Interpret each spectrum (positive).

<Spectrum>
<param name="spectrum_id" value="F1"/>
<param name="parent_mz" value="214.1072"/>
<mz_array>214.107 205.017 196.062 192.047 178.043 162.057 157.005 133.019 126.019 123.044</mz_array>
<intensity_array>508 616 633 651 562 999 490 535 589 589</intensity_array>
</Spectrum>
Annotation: Losses from the precursor: C3H9NO2 to 123.044. Fragments with one fitting formula: 126.019 C5H4NO3+. Eluted at 3.2 min.

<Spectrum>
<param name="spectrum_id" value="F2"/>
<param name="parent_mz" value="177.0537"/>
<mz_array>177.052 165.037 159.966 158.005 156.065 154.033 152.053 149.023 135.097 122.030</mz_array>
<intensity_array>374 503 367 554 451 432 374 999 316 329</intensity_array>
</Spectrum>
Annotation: Tentative composition C10H9O3+. The call may need more than this one scan. Some main peaks are unassigned, so the spectrum may be mixed. Eluted at 3.3 min.

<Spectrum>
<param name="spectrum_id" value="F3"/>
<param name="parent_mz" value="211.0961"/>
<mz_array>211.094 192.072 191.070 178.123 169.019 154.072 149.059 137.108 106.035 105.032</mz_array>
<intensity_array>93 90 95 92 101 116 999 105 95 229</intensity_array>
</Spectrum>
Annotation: Tentatively 2-(2-Hydroxyethoxy)ethyl benzoate, O=C(OCCOCCO)c1ccccc1 (C11H14O4, [M+H]+). Eluted at 3.4 min.
Ranked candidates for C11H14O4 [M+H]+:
  2-(2-Hydroxyethoxy)ethyl benzoate, O=C(OCCOCCO)c1ccccc1 0.58
  other 0.42
Fragment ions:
  211.094 precursor
  149.059 C9H9O2+

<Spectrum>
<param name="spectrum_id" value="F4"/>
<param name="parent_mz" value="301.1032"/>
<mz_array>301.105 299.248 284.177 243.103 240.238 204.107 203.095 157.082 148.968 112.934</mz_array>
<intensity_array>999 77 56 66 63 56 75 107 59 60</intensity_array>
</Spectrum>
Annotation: The ion is C15H18NaO5+. This ion alone may not settle the call. Eluted at 3.4 min.

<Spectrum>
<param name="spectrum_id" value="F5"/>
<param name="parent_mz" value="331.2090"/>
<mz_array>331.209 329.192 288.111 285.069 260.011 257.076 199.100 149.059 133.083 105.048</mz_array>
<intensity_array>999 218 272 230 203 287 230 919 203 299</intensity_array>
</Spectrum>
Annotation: The ion is C15H32NaO6+. This ion alone may not settle the call. Some main peaks are unassigned, so the spectrum may be mixed. Eluted at 3.4 min.

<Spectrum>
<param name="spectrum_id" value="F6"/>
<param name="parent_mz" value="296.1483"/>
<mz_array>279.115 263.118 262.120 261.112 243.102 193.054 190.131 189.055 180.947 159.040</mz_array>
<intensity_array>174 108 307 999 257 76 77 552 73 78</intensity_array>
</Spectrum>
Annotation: Tentatively Meranzin, COc1ccc2ccc(=O)oc2c1CC(O)C(C)(C)O or a related isomer (C15H18O5, [M+NH4]+). Likely class: Coumarins and derivatives. Eluted at 3.5 min.
Ranked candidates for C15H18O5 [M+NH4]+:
  Meranzin, COc1ccc2ccc(=O)oc2c1CC(O)C(C)(C)O 0.43
  8-(2,3-dihydroxypentyl)-7-methoxychromen-2-one, CCC(O)C(O)Cc1c(OC)ccc2ccc(=O)oc12 0.05
  Ulopterol, COc1cc2oc(=O)ccc2cc1CC(O)C(C)(C)O 0.04
  other 0.48
Fragment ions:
  261.112 C15H17O4+
  243.102 C15H15O3+

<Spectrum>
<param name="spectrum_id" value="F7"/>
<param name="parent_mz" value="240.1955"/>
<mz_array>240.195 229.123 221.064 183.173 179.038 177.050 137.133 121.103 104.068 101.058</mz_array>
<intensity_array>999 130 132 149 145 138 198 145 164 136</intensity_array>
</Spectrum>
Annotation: Tentative composition C14H26NO2+. Eluted at 3.5 min.

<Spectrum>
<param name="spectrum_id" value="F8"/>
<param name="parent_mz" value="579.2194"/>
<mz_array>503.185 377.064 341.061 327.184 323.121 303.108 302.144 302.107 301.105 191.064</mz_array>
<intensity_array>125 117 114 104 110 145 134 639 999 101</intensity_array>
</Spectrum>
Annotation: Tentatively Meranzin, COc1ccc2ccc(=O)oc2c1CC(O)C(C)(C)O or a related isomer (C15H18O5, [2M+Na]+). This ion alone may not settle the call. Eluted at 3.5 min.
Fragment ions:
  503.185 C24H32NaO10+
  377.064 C19H14NaO7+
  341.061 C16H14NaO7+

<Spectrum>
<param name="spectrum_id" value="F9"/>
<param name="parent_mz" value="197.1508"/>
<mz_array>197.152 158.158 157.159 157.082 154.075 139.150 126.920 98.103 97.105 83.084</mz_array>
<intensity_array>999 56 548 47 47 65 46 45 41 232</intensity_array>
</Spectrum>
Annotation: Fragments with one fitting formula: 83.084 C6H11+. Eluted at 3.5 min.

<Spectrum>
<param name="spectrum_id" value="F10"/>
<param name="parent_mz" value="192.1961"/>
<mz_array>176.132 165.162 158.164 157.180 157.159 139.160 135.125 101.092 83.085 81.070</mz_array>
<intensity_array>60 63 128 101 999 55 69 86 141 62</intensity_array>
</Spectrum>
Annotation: Tentative composition C10H26NO2+. Eluted at 3.5 min.
Fragment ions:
  157.159 C10H21O+
  83.085 C6H11+
  81.070 C6H9+

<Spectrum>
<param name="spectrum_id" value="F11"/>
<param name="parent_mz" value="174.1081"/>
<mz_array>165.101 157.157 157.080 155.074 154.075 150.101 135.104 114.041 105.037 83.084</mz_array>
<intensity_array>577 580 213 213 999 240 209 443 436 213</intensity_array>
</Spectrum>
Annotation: Losses from the precursor: NH3 to 157.080. Eluted at 3.5 min.

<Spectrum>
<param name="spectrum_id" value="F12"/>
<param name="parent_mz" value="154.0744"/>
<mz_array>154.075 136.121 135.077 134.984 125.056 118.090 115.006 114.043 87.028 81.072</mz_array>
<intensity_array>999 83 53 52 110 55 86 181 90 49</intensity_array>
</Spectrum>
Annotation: Not annotated. Eluted at 3.6 min.

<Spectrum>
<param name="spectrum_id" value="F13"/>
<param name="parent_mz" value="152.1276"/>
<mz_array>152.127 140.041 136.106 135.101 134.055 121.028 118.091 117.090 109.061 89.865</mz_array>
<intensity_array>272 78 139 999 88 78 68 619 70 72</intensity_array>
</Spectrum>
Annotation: Tentative composition C6H18NO3+. The call may need more than this one scan. Eluted at 3.6 min.
Ranked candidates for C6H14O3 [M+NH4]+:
  1,1'-oxydi-2-propanol, CC(O)COCC(C)O 0.08
  poly(propylene glycol) macromolecule, CC(O)COC(C)CO 0.06
  3-(3-hydroxypropoxy)propan-1-ol, OCCCOCCCO 0.03
  other 0.83
Fragment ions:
  152.127 precursor
  135.101 C6H15O3+
  117.090 C6H13O2+

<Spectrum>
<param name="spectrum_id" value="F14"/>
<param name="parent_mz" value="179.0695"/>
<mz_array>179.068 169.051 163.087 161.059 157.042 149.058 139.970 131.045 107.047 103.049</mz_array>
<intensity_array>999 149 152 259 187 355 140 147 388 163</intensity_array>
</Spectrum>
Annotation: The ion is C10H11O3+. This scan alone may not settle the call. Some main peaks are unassigned, so the spectrum may be mixed. Eluted at 3.6 min.

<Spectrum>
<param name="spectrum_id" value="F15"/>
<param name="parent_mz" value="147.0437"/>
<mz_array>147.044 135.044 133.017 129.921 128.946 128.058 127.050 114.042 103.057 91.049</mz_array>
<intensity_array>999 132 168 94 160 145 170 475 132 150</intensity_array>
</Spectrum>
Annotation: Tentative composition C9H7O2+. This scan alone may not settle the call. Eluted at 3.6 min.

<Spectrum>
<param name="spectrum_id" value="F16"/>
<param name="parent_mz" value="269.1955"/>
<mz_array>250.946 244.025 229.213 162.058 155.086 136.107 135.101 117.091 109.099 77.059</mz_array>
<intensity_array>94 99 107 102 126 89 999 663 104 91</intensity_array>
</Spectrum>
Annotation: The ion at 135.101 would be the monomer if this is a proton-bound dimer. Fragments with one fitting formula: 135.101 C6H15O3+, 77.059 C3H9O2+. Eluted at 3.7 min.

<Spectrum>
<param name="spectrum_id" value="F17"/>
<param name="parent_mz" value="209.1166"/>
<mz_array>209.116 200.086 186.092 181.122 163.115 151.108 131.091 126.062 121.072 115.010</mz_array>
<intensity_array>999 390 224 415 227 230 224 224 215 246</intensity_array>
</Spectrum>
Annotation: Tentative composition C12H17O3+. Some main peaks are unassigned, so the spectrum may be mixed. Eluted at 3.7 min.

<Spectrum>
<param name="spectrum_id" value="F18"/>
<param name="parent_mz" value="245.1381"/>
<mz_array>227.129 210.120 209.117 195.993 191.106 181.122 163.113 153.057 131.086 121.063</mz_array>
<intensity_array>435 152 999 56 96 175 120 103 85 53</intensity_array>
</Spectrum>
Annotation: Likely formula C12H20O5 ([M+H]+, ion C12H21O5+). Eluted at 3.7 min.
Fragment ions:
  227.129 C12H19O4+
  209.117 C12H17O3+
  191.106 C12H15O2+
  181.122 C11H17O2+
  163.113 C11H15O+
  131.086 C10H11+

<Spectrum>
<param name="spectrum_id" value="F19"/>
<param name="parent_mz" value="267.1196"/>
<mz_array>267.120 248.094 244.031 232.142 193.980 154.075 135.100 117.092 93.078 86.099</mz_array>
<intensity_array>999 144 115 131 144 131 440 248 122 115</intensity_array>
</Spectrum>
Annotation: The ion is C12H20NaO5+. This ion alone may not settle the call. Eluted at 3.7 min.

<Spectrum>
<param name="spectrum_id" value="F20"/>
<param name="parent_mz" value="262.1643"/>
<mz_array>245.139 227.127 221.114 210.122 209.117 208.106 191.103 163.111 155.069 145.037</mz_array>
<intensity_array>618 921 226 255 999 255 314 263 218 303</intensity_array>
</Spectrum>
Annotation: Tentative composition C12H24NO5+. Eluted at 3.7 min.
Fragment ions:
  245.139 C12H21O5+
  227.127 C12H19O4+
  209.117 C12H17O3+
  163.111 C11H15O+

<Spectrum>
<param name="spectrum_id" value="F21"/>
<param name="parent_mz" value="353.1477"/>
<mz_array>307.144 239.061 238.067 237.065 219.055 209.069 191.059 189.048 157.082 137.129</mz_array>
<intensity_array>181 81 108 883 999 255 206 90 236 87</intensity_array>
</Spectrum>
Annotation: Tentative composition C20H21N2O4+. Eluted at 3.8 min.
Fragment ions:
  307.144 C19H19N2O2+
  237.065 C14H9N2O2+
  191.059 C13H7N2+

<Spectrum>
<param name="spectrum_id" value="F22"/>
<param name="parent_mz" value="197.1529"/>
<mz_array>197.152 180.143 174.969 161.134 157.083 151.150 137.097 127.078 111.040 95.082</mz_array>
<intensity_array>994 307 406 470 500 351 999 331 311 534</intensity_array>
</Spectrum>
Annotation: Tentative composition C12H21O2+. Some main peaks are unassigned, so the spectrum may be mixed. Eluted at 3.8 min.

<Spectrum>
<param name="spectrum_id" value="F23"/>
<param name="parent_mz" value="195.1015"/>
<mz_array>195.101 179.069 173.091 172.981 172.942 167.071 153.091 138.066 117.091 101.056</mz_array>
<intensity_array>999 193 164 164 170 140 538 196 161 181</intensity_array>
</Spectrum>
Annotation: Tentative composition C11H15O3+. Eluted at 3.9 min.

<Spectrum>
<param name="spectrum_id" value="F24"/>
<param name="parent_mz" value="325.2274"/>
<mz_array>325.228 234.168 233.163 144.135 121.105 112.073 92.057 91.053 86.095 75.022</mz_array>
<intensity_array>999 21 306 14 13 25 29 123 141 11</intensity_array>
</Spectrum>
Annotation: Likely Denatonium, CC[N+](CC)(CC(=O)Nc1c(C)cccc1C)Cc1ccccc1 (C21H29N2O, [M]+). Likely class: Carboxylic acids and derivatives. Eluted at 3.9 min.
Ranked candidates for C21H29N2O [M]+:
  Denatonium, CC[N+](CC)(CC(=O)Nc1c(C)cccc1C)Cc1ccccc1 0.84
  other 0.16
Fragment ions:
  325.228 precursor
  233.163 C14H21N2O+
  91.053 C7H7+ benzyl/tropylium
  86.095 C5H12N+

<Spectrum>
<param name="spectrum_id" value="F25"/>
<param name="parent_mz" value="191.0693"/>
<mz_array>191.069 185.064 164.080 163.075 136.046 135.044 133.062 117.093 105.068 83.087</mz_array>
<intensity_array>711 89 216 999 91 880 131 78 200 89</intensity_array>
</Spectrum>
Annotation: Likely formula C11H10O3 ([M+H]+, ion C11H11O3+). This scan alone may not settle the call. Eluted at 4.0 min.
Fragment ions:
  191.069 precursor
  163.075 C10H11O2+
  135.044 C8H7O2+

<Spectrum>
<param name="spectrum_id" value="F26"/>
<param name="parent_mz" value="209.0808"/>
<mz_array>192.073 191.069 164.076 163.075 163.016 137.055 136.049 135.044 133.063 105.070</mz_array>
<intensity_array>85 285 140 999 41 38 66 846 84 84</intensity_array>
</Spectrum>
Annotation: Likely formula C11H12O4 ([M+H]+, ion C11H13O4+). Eluted at 4.0 min.
Fragment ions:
  191.069 C11H11O3+
  163.075 C10H11O2+
  135.044 C8H7O2+
  105.070 C8H9+

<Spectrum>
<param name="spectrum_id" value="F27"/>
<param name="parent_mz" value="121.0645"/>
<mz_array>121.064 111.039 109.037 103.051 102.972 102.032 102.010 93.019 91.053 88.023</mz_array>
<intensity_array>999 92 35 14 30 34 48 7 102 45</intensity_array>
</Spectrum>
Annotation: Tentative composition C8H9O+. May be an in-source fragment. Eluted at 4.1 min.

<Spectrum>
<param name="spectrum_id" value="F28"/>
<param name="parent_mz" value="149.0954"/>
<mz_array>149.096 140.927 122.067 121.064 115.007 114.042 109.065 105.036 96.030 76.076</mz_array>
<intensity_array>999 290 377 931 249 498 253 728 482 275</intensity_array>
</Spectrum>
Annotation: Tentative composition C10H13O+. Some main peaks are unassigned, so the spectrum may be mixed. Eluted at 4.1 min.

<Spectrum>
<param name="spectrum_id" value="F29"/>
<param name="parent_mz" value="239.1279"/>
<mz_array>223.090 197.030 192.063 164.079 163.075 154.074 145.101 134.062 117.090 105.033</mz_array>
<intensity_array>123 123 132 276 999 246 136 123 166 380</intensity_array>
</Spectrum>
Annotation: Likely formula C13H18O4 ([M+H]+, ion C13H19O4+). Eluted at 4.3 min.
Ranked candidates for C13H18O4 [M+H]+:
  1-(2-hydroxypropoxy)propan-2-yl benzoate, CC(O)COCC(C)OC(=O)c1ccccc1 0.29
  1-(1-hydroxypropan-2-yloxy)propan-2-yl benzoate, CC(CO)OCC(C)OC(=O)c1ccccc1 0.06
  other 0.65
Fragment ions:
  163.075 C10H11O2+
  145.101 C11H13+
  117.090 C6H13O2+
  105.033 C7H5O+

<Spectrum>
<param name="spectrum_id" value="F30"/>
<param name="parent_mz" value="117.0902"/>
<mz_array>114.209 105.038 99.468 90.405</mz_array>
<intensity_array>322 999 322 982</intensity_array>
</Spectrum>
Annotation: Tentative composition C6H13O2+. May be an in-source fragment. Some main peaks are unassigned, so the spectrum may be mixed. Eluted at 4.3 min.

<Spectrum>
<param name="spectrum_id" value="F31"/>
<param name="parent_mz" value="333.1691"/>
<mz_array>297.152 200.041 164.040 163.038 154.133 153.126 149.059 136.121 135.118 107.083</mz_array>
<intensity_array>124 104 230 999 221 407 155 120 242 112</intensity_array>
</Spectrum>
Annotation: Fragments with one fitting formula: 135.118 C10H15+. Eluted at 4.3 min.

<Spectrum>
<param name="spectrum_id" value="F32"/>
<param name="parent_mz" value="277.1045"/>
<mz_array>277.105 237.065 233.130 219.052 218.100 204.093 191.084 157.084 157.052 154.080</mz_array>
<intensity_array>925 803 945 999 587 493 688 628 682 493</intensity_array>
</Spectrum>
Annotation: Unassigned. Eluted at 4.3 min.

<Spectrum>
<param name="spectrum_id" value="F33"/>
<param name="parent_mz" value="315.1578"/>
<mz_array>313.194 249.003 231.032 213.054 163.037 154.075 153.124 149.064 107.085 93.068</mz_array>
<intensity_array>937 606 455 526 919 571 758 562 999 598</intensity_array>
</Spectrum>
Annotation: Tentative composition C19H23O4+. The call may need more than this one scan. Some main peaks are unassigned, so the spectrum may be mixed. Eluted at 4.3 min.

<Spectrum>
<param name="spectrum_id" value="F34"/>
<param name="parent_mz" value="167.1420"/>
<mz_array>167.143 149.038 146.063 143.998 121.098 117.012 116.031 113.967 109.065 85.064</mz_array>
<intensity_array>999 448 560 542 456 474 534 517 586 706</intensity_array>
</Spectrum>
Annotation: The ion is C11H19O+. This scan alone may not settle the call. Some main peaks are unassigned, so the spectrum may be mixed. Eluted at 4.3 min.

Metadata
Species named by the depositors: Homo sapiens
MS platform: maXis
Preparation in this study: Products extracted in 50:50 ethanol/water, dried, resuspended with internal standards (fluconazole, amitriptyline); UPLC C18 column, maXis Q-TOF, positive ESI, data-dependent MS/MS, m/z 80-2000.
Material: personal beauty product
Method: UPLC-Q-TOF maXis positive mode
Title: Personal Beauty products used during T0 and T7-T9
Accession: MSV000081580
